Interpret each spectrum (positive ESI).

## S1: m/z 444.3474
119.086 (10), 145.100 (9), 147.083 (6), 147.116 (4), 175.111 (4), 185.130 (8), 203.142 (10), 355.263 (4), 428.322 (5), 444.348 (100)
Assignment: Ion formula probably C28H46NO3+. It comes off at 207 s.

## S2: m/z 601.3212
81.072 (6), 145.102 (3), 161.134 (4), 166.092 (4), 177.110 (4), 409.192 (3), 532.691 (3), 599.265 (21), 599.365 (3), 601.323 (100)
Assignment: No annotation. It comes off at 208 s.

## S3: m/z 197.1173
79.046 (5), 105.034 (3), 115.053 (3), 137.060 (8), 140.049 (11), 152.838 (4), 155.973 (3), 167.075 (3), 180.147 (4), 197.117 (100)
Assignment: Ion formula probably C11H17O3+. It comes off at 213 s.

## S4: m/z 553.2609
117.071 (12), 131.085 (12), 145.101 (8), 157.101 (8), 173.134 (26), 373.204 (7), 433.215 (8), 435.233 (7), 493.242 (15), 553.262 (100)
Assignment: Ion formula probably C26H42NaO11+. A better scan would help confirm this. It comes off at 224 s.

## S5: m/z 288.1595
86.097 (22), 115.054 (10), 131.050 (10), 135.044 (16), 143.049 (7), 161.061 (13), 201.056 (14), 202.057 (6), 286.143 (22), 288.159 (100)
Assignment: Unassigned. It comes off at 225 s.

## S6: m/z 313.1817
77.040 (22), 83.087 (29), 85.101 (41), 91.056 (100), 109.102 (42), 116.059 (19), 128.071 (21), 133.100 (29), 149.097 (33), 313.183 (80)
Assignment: No confident match or formula. It comes off at 225 s.

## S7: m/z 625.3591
89.061 (5), 91.055 (20, C7H7+), 133.086 (5), 159.009 (5), 295.174 (18), 313.186 (40), 331.192 (100, C20H27O4+), 332.199 (13, C20H28O4+•), 333.191 (8, C17H33O2S2+), 623.261 (4)
Assignment: Ion formula probably C34H57O6S2+. Class: Benzene and substituted derivatives. (p = 0.89). It comes off at 225 s.
Structure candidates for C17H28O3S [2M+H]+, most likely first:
30% 4-undecylbenzenesulfonic acid, CCCCCCCCCCCc1ccc(S(=O)(=O)O)cc1
70% none of these

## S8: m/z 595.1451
101.061 (7), 131.083 (7), 149.024 (60, C8H5O3+), 193.050 (100, C10H9O4+), 237.076 (29, C12H13O5+), 385.094 (23), 386.096 (8), 429.120 (19, C22H21O9+), 430.118 (9), 577.133 (17, C30H25O12+)
Assignment: Tentatively O=C(O)c1ccc(C(=O)OCCOC(=O)c2ccc(C(=O)OCCOC(=O)c3ccc(C(=O)OCCO)cc3)cc2)cc1 (C30H26O13, [M+H]+). (p = 0.58). It comes off at 233 s.
Structure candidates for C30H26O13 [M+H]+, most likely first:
58% O=C(O)c1ccc(C(=O)OCCOC(=O)c2ccc(C(=O)OCCOC(=O)c3ccc(C(=O)OCCO)cc3)cc2)cc1
42% none of these

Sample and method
Sample origin: Homo sapiens
MS platform: maXis
Preparation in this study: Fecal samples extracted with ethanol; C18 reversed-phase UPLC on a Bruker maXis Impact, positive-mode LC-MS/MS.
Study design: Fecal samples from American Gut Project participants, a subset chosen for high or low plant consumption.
Sample metadata: method: C18 RP-UPLC, Bruker maXis Impact, positive mode; material: feces; extract: ethanol
Title: AGP high/low plant consumption subset
Tags: fecal, human
